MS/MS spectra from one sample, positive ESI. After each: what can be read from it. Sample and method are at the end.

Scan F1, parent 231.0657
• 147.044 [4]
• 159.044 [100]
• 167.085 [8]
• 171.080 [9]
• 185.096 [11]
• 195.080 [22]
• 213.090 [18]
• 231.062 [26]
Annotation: Reads as calcium adduct ion (CaC10H16O2Na+). tR 328 s.

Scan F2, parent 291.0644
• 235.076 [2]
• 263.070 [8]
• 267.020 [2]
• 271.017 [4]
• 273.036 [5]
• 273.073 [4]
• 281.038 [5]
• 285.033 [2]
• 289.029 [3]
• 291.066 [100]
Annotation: Tentative composition C18H11O4+. tR 366 s.

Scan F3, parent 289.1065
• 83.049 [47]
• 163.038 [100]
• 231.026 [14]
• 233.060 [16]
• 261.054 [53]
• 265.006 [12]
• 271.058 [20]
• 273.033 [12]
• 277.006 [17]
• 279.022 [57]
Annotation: By mass alone: 83.049 C5H7O+. No confident formula. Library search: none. tR 383 s.

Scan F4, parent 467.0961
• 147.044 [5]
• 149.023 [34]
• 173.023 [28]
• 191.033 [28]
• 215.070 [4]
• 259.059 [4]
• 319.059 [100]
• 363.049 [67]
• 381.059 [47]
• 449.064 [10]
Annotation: Tentative composition C24H19O10+. tR 336 s.
Fragment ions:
- m/z 147.044 C9H7O2+
- m/z 149.023 C8H5O3+
- m/z 191.033 C10H7O4+
- m/z 215.070 C13H11O3+
- m/z 259.059 C14H11O5+
- m/z 319.059 C19H11O5+ (loss of C5H8O5)
- m/z 363.049 C20H11O7+ (loss of C4H8O3)
- m/z 381.059 C20H13O8+ (loss of C4H6O2)

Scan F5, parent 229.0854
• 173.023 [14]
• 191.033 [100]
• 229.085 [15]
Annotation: Ion C14H13O3+, likely [M+H]+ of C14H12O3; structure open. Some main peaks are unassigned, so the spectrum may be mixed. tR 353 s.

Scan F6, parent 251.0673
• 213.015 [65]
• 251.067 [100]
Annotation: Tentative composition C14H12NaO3+. Another ion of the same compound would help confirm this. tR 353 s.

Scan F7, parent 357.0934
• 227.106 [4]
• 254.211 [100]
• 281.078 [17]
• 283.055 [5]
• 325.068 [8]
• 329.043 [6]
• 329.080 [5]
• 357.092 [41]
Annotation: Tentative composition C17H18NaO7+. tR 380 s.

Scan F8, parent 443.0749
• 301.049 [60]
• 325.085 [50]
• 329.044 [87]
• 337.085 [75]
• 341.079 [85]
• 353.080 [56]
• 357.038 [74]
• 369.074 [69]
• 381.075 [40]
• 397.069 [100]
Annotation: Ion C25H15O8+, likely [M+H]+ of C25H14O8; structure open. tR 338 s.
Fragment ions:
- m/z 325.085 C22H13O3+ (loss of C3H2O5)
- m/z 337.085 C23H13O3+ (loss of C2H2O5)
- m/z 341.079 C22H13O4+ (loss of C3H2O4)
- m/z 353.080 C23H13O4+ (loss of C2H2O4)
- m/z 369.074 C23H13O5+ (loss of C2H2O3)
- m/z 381.075 C24H13O5+ (loss of CH2O3)
- m/z 397.069 C24H13O6+ (loss of CH2O2)

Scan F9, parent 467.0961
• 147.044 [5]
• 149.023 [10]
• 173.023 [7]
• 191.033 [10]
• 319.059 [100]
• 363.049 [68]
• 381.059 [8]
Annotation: Tentative composition C24H19O10+. tR 371 s.
Fragment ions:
- m/z 147.044 C9H7O2+
- m/z 149.023 C8H5O3+
- m/z 191.033 C10H7O4+
- m/z 319.059 C19H11O5+ (loss of C5H8O5)
- m/z 363.049 C20H11O7+ (loss of C4H8O3)
- m/z 381.059 C20H13O8+ (loss of C4H6O2)

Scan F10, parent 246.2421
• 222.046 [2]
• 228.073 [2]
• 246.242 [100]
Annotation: Composition C14H32NO2+; not identified further. This scan alone may not settle the call. tR 371 s.

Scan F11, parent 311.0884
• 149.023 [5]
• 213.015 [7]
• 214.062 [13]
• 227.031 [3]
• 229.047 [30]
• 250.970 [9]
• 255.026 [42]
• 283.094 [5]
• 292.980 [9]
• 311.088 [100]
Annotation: Tentative composition C16H16NaO5+. tR 381 s.
Fragment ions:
- m/z 149.023 C8H5O3+ (loss of C8H11NaO2)
- m/z 213.015 C10H6NaO4+ (loss of C6H10O)
- m/z 214.062 C13H10O3+•
- m/z 227.031 C11H8NaO4+ (loss of C5H8O)
- m/z 229.047 C11H10NaO4+ (loss of C5H6O)
- m/z 255.026 C12H8NaO5+ (loss of C4H8)
- m/z 283.094 C15H16NaO4+ (loss of CO)
- m/z 311.088 precursor

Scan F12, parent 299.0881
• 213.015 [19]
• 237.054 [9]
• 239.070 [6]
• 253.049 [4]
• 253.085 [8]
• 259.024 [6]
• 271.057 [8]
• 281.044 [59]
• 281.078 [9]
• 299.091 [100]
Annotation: Losses from the precursor: H2O to 281.078, C2H4 to 271.057. No confident formula. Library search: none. tR 331 s.

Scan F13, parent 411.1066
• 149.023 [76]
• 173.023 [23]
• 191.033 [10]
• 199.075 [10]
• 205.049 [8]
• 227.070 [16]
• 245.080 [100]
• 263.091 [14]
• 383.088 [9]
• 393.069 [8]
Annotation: Ion C22H19O8+, likely [M+H]+ of C22H18O8; structure open. tR 395 s.
Fragment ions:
- m/z 149.023 C8H5O3+
- m/z 191.033 C10H7O4+
- m/z 199.075 C13H11O2+
- m/z 205.049 C11H9O4+
- m/z 227.070 C14H11O3+ (loss of C8H8O5)
- m/z 245.080 C14H13O4+ (loss of C8H6O4)
- m/z 263.091 C14H15O5+ (loss of C8H4O3)

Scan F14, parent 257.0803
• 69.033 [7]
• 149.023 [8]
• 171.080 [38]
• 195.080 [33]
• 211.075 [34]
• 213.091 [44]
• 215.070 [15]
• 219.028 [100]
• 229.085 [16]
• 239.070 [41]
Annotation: Composition C15H13O4+; not identified further. tR 400 s.
Fragment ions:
- m/z 69.033 C4H5O+ (loss of C11H8O3)
- m/z 149.023 C8H5O3+ (loss of C7H8O)
- m/z 171.080 C12H11O+ (loss of C3H2O3)
- m/z 195.080 C14H11O+ (loss of CH2O3)
- m/z 211.075 C14H11O2+ (loss of CH2O2)
- m/z 213.091 C14H13O2+ (loss of CO2)
- m/z 215.070 C13H11O3+ (loss of C2H2O)
- m/z 229.085 C14H13O3+ (loss of CO)
- m/z 239.070 C15H11O3+ (loss of H2O)

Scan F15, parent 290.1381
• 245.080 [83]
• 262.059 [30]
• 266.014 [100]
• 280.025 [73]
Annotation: Tentative composition C16H20NO4+. tR 399 s.

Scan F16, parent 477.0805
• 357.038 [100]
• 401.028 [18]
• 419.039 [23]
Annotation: Candidate ion formulas, none certain: C25H17O10+ (score 0.85, explains 87%). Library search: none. tR 402 s.

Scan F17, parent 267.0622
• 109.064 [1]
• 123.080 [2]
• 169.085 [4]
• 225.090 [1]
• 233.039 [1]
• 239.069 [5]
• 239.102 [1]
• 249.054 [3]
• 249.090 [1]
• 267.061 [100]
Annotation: Composition C14H12NaO4+; not identified further. Another ion of the same compound would help confirm this. tR 398 s.

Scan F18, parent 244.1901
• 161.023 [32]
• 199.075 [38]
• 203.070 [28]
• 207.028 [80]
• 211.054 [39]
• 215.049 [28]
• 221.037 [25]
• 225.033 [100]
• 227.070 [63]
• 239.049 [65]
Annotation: Tentative composition C13H26NO3+. Some main peaks are unassigned, so the spectrum may be mixed. tR 385 s.

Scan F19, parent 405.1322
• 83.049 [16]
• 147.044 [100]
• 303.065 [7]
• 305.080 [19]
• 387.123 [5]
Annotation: Ion C24H21O6+, likely [M+H]+ of C24H20O6; structure open. tR 387 s.
Fragment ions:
- m/z 83.049 C5H7O+
- m/z 147.044 C9H7O2+
- m/z 303.065 C19H11O4+ (loss of C5H10O2)
- m/z 305.080 C19H13O4+ (loss of C5H8O2)
- m/z 387.123 C24H19O5+ (loss of H2O)

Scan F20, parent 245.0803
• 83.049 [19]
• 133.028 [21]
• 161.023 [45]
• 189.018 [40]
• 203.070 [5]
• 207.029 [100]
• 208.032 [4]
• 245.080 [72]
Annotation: Ion C14H13O4+, likely [M+H]+ of C14H12O4; structure open. Class: Coumarins and derivatives. tR 398 s.
Possible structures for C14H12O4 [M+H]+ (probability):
- CC1(C)CC(=O)c2c(ccc3ccc(=O)oc23)O1 (in silico) (0.12)
- Graveolone, CC1(C)CC(=O)c2cc3ccc(=O)oc3cc2O1 (0.06)
- 2,2-dimethyl-3H-pyrano[2,3-f]chromene-4,8-dione, CC1(C)CC(=O)c2ccc3oc(=O)ccc3c2O1 (0.04)
- something else (0.78)
Fragment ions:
- m/z 83.049 C5H7O+ (loss of C9H6O3)
- m/z 133.028 C8H5O2+ (loss of C6H8O2)
- m/z 161.023 C9H5O3+ (loss of C5H8O)
- m/z 203.070 C12H11O3+ (loss of C2H2O)
- m/z 245.080 precursor

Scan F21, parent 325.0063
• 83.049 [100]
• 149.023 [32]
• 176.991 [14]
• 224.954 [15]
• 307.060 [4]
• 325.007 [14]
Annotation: By mass alone: 83.049 C5H7O+. Candidate ion formulas, none certain: C14H14BrO4+ (score 0.29, explains 77%). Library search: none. tR 382 s.

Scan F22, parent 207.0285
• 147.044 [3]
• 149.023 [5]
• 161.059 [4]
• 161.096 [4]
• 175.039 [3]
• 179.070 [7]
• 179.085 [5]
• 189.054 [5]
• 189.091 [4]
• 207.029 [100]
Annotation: Tentative composition C10H7O5+. This spectrum alone may not be enough to confirm it. tR 350 s.

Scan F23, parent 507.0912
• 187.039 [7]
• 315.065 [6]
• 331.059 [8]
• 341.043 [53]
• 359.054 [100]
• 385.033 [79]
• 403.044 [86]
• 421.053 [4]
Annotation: Candidate ion formulas, none certain: C26H19O11+ (score 0.86, explains 92%). Assuming C26H19O11+: fragment formulas: 421.053 C22H13O9+, 359.054 C21H11O6+, 331.059 C20H11O5+, 315.065 C20H11O4+, 187.039 C11H7O3+. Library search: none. tR 360 s.

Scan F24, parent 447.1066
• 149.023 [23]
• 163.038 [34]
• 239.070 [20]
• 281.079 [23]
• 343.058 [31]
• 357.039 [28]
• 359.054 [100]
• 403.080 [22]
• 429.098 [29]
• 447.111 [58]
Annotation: Candidate ion formulas, none certain: C26H15N4O4+ (score 0.13, explains 96%). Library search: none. tR 367 s.

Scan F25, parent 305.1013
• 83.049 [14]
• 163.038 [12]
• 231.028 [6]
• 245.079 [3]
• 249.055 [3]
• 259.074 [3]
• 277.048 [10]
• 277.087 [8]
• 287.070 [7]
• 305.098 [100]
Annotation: Tentative composition C16H17O6+. tR 391 s.

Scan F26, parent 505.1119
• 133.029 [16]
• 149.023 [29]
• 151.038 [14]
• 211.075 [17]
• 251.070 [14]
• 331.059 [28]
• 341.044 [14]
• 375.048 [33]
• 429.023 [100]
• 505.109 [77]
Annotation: No confident formula. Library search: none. tR 373 s.

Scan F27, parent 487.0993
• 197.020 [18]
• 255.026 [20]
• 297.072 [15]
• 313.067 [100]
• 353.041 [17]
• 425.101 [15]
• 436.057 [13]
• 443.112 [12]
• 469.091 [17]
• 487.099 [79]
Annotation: Ion C25H20NaO9+, likely [M+Na]+ of C25H20O9; structure open. Another ion of the same compound would help confirm this. tR 368 s.
Fragment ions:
- m/z 197.020 C10H6NaO3+
- m/z 255.026 C12H8NaO5+
- m/z 297.072 C15H14NaO5+ (loss of C10H6O4)
- m/z 313.067 C15H14NaO6+ (loss of C10H6O3)
- m/z 487.099 precursor

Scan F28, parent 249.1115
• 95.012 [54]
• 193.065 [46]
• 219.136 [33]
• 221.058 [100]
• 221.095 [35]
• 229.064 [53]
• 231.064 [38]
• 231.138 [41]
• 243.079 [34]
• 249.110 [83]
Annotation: Tentative composition C14H17O4+. tR 333 s.

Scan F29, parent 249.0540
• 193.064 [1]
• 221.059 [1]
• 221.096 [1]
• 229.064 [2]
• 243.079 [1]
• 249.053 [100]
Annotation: Tentative composition C16H9O3+. Another ion of the same compound would help confirm this. tR 397 s.

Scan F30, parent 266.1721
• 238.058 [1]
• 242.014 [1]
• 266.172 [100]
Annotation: Tentative composition C13H25NNaO3+. Another ion of the same compound would help confirm this. tR 385 s.

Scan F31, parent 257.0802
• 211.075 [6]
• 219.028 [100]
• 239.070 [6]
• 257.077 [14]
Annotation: Tentative composition C15H13O4+. Some main peaks are unassigned, so the spectrum may be mixed. tR 335 s.

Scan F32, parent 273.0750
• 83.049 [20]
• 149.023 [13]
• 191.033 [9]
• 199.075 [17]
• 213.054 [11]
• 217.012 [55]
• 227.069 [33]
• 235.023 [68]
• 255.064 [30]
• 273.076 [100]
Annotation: Composition C15H13O5+; not identified further. tR 330 s.
Fragment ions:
- m/z 83.049 C5H7O+ (loss of C10H6O4)
- m/z 149.023 C8H5O3+ (loss of C7H8O2)
- m/z 191.033 C10H7O4+ (loss of C5H6O)
- m/z 199.075 C13H11O2+ (loss of C2H2O3)
- m/z 213.054 C13H9O3+ (loss of C2H4O2)
- m/z 227.069 C14H11O3+ (loss of CH2O2)
- m/z 255.064 C15H11O4+ (loss of H2O)
- m/z 273.076 precursor

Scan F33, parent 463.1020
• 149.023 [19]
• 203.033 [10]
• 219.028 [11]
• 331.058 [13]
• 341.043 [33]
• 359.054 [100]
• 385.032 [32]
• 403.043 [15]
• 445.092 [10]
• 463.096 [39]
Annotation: Tentative composition C25H19O9+. tR 361 s.
Possible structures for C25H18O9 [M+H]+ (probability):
- Inoscavin A, CC1=CC(=O)C2(O1)c1c(cc(C=Cc3ccc(O)c(O)c3)oc1=O)OC2c1ccc(O)c(O)c1 (0.14)
- something else (0.86)
Fragment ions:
- m/z 149.023 C8H5O3+
- m/z 203.033 C11H7O4+
- m/z 219.028 C11H7O5+
- m/z 331.058 C20H11O5+ (loss of C5H8O4)
- m/z 359.054 C21H11O6+ (loss of C4H8O3)
- m/z 463.096 precursor

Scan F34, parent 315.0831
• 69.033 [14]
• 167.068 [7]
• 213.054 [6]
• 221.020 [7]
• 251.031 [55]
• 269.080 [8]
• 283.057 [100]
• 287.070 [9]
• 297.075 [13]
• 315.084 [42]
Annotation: Ion C15H16NaO6+, likely [M+Na]+ of C15H16O6; structure open. tR 343 s.
Fragment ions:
- m/z 69.033 C4H5O+
- m/z 167.068 C7H12NaO3+ (loss of C8H4O3)
- m/z 213.054 C13H9O3+ (loss of C2H7NaO3)
- m/z 283.057 C14H12NaO5+ (loss of CH4O)
- m/z 315.084 precursor

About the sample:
Source given for the study: environmental samples
MS platform: LTQ Orbitrap Elite
Study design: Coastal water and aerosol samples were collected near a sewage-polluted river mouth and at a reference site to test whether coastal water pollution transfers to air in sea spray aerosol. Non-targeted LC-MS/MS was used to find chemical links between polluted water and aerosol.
Material: sea spray aerosol on filter
Study: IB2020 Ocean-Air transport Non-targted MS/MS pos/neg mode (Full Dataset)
